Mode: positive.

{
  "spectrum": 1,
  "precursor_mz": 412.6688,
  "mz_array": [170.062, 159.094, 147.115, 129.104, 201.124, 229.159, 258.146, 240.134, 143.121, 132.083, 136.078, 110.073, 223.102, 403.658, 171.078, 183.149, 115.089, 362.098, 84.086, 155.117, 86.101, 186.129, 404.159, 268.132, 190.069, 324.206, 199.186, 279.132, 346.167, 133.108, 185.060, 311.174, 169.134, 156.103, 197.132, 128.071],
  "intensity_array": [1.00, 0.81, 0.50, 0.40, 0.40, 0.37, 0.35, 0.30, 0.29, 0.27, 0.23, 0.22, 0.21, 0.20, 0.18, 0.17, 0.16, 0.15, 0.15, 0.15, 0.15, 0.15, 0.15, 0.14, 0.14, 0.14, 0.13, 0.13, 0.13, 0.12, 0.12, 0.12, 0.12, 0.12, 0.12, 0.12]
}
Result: Small ions: 156.103 C8H14NO2+, 129.104 C6H13N2O+. RT = 3.0 min

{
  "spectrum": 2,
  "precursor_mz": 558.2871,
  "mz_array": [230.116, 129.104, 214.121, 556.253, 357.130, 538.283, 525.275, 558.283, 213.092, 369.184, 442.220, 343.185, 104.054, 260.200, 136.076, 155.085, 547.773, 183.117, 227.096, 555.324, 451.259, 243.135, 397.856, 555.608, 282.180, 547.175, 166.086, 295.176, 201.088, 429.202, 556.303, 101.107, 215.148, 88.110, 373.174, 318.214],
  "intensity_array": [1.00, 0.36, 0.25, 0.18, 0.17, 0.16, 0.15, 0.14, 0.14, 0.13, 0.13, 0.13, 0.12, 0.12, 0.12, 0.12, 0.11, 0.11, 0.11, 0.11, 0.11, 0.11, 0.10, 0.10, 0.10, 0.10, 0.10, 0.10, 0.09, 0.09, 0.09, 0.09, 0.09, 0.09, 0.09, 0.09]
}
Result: Losses from the precursor: HF to 538.283. Small ions: 101.107 C5H13N2+, 88.110 C5H14N+. RT = 3.0 min

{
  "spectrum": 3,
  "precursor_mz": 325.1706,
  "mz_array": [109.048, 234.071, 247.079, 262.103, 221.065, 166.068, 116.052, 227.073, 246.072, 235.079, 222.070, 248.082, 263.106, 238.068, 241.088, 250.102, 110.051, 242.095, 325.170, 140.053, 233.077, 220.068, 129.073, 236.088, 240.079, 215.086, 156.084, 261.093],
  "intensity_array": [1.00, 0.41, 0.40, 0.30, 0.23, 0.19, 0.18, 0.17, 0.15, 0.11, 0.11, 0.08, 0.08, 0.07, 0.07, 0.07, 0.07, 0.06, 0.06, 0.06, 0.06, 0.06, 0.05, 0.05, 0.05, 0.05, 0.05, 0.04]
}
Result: [M+H]+ of C20H21FN2O, probably Citalopram, CN(C)CCCC1(c2ccc(F)cc2)OCc2cc(C#N)ccc21. Likely class: Benzene and substituted derivatives. (p = 0.87). RT = 4.5 min.
Structure candidates for C20H21FN2O [M+H]+, most likely first: 87% Citalopram, CN(C)CCCC1(c2ccc(F)cc2)OCc2cc(C#N)ccc21; 13% not listed
Peaks: 116.052 = C5H7FNO+; 166.068 = C9H9FNO+; 233.077 = C17H10F+ (loss of C3H12N2O); 236.088 = C16H11FN+ (loss of C4H11NO); 238.068 = C15H9FNO+ (loss of C5H13N); 240.079 = C15H11FNO+ (loss of C5H11N); 242.095 = C15H13FNO+ (loss of C5H9N); 250.102 = C17H13FN+ (loss of C3H9NO); 262.103 = C18H13FN+ (loss of C2H9NO); 325.170 = C20H22FN2O+ precursor

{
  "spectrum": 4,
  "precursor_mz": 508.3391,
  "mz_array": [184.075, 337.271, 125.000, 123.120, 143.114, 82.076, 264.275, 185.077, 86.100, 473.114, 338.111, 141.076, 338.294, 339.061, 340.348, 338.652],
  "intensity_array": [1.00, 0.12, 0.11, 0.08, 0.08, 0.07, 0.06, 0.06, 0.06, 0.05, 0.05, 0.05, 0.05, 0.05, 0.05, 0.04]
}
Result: A weak lead: LPC 17:1, C25H50NO7P, [M+H]+. (p = 0.58). RT = 6.5 min.
Peaks: 125.000 = C2H6O4P+; 337.271 = C21H37O3+

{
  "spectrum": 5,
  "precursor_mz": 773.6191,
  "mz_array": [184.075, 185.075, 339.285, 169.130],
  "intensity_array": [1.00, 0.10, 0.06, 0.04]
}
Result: Ion C43H86N2O7P+, likely [M+H]+ of C43H85N2O7P; structure open. (p = 0.75). RT = 6.5 min.
Peaks: 339.285 = C21H39O3+

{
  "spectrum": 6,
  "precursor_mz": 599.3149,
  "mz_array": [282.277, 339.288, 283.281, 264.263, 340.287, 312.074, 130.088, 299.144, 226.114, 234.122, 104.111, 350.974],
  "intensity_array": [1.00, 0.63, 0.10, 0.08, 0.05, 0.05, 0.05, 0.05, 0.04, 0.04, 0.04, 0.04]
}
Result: Ion formula probably C27H52O12P+. A better scan would help confirm this. Much of the strong signal is not assigned to this ion. RT = 6.5 min

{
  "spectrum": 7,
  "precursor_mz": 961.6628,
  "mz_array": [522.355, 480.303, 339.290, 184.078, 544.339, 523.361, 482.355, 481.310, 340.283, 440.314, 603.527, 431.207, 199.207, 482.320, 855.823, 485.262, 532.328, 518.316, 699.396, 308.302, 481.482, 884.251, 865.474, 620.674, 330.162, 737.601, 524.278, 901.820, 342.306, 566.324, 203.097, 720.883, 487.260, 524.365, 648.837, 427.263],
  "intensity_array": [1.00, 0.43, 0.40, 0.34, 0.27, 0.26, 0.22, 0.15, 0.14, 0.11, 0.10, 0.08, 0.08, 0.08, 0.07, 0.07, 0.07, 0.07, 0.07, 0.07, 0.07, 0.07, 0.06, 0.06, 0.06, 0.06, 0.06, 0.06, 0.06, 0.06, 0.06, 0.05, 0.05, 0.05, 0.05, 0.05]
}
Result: Ion formula probably C54H94N2O10P+. (p = 0.58). RT = 6.8 min.
Peaks: 199.207 = C13H27O+; 340.283 = C20H38NO3+; 544.339 = C28H51NO7P+; 566.324 = C30H49NO7P+; 620.674 = C42H86NO+; 699.396 = C35H60N2O10P+

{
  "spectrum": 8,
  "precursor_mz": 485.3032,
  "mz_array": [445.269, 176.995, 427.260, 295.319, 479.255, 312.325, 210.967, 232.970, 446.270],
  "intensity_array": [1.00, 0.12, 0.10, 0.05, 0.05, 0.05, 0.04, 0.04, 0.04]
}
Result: Candidate ion formulas, none certain: C25H45N2O5S+ 0.08. RT = 7.6 min

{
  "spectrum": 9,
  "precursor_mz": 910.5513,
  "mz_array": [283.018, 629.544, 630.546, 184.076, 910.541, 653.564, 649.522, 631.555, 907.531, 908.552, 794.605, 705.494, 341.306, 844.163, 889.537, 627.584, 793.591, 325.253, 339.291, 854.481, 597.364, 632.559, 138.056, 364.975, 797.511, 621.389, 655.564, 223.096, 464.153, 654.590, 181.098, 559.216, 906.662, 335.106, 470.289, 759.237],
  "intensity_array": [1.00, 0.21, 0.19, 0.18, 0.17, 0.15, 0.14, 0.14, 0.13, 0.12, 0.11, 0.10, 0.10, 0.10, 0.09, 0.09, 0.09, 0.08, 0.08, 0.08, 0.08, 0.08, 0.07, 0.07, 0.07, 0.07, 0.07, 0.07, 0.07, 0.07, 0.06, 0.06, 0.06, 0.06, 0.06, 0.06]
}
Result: A weak lead: PI 38:4, C47H83O13P, [M+Na]+. What was isolated is the M+1 isotope of that ion. (p = 0.66). RT = 7.7 min

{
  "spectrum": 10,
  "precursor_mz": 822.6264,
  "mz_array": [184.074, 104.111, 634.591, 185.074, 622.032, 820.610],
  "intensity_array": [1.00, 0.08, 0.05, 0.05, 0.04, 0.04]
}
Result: A weak lead: PC O-40:5, C48H88NO7P, [M+H]+. A better scan would help confirm this. (p = 0.62). RT = 7.8 min

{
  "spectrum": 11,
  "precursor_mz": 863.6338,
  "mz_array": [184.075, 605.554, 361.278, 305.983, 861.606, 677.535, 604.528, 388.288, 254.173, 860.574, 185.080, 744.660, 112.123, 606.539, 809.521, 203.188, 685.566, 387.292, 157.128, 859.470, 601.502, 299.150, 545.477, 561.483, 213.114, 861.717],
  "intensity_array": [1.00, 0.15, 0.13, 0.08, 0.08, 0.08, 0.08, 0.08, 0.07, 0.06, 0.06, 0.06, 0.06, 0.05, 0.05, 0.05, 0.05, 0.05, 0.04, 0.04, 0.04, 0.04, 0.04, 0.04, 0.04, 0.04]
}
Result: A weak lead: PC 42:6, C50H88NO8P, [M+H]+. What was isolated is the M+1 isotope of that ion. (p = 0.59). RT = 9.7 min

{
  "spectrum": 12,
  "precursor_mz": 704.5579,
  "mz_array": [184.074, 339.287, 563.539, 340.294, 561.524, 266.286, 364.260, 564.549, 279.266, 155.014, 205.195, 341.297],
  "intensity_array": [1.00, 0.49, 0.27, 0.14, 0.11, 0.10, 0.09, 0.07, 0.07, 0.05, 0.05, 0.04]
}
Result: Ion formula probably C39H79NO7P+. Likely class: Glycerophospholipids. (p = 0.87). RT = 9.8 min.
Peaks: 205.195 = C15H25+; 266.286 = C18H36N+; 279.266 = C19H35O+; 339.287 = C21H39O3+; 561.524 = C37H69O3+; 563.539 = C37H71O3+

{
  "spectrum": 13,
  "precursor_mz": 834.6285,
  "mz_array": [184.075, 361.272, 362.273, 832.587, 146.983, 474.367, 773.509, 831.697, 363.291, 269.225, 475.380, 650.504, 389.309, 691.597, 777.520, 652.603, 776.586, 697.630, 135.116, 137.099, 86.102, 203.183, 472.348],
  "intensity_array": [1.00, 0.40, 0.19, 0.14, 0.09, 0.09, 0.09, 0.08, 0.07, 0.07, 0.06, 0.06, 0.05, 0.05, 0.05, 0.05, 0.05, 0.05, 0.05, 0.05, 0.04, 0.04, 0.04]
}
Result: Ion formula probably C49H89NO7P+. RT = 10.1 min.
Peaks: 135.116 = C10H15+; 146.983 = C4H4O4P+; 269.225 = C20H29+; 361.272 = C23H37O3+; 474.367 = C26H53NO4P+; 475.380 = C30H51O4+; 652.603 = C44H78NO2+; 776.586 = C46H83NO6P+ (loss of C3H6O)

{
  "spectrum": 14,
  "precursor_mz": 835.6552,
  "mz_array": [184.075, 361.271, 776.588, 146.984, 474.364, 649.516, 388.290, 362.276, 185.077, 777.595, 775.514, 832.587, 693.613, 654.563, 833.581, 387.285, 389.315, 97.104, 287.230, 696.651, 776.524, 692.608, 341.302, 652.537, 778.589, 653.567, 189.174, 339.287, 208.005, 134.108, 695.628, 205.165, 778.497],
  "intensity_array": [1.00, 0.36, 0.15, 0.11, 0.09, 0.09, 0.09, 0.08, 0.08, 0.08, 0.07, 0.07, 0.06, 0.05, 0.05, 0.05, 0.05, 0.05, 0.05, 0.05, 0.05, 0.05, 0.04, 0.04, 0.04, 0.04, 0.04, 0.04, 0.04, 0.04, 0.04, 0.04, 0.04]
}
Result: A weak lead: PS O-39:1, C45H88NO9P, [M+NH4]+. (p = 0.58). RT = 10.4 min.
Peaks: 146.984 = C4H4O4P+; 287.230 = C15H31N2O3+; 339.287 = C21H39O3+; 341.302 = C21H41O3+; 695.628 = C42H83N2O5+; 696.651 = C43H86NO5+; 777.595 = C43H86O9P+ (loss of C2H6N2); 778.589 = C42H85NO9P+ (loss of C3H7N)

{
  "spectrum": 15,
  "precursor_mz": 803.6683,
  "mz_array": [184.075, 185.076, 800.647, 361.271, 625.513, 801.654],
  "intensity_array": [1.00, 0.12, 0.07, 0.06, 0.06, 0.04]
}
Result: Probably PC O-38:1, C46H92NO7P, as [M+H]+. What was isolated is the M+1 isotope of that ion. (p = 0.85). RT = 10.4 min

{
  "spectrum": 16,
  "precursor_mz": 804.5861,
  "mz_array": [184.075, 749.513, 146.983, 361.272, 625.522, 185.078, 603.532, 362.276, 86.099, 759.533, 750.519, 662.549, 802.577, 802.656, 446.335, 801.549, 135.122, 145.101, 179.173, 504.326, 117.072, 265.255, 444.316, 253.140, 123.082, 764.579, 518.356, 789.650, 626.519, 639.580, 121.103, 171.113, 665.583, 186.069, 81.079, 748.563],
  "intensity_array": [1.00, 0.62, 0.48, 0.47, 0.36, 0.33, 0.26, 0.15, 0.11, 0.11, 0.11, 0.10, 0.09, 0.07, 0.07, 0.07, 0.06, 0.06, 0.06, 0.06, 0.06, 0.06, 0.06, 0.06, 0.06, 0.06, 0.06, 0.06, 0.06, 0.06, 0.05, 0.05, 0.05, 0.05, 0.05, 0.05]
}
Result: Ion formula probably C47H83NO7P+. RT = 11.2 min.
Peaks: 123.082 = C8H11O+; 145.101 = C11H13+; 146.983 = C4H4O4P+; 253.140 = C14H21O4+; 265.255 = C18H33O+; 361.272 = C23H37O3+; 446.335 = C24H49NO4P+; 518.356 = C27H53NO6P+; 603.532 = C39H71O4+; 748.563 = C44H79NO6P+ (loss of C3H4O); 759.533 = C45H76O7P+ (loss of C2H7N)

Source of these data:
Source: Homo sapiens
Acquired on: maXis
Run details: method: Bruker maXis Impact II, C18 reversed-phase LC-MS/MS; extract: ethyl acetate and methanol; clinical group: cystic fibrosis; material: sputum
Study: Longitudinal CF Sputum Samples
Keywords: Cystic Fibrosis
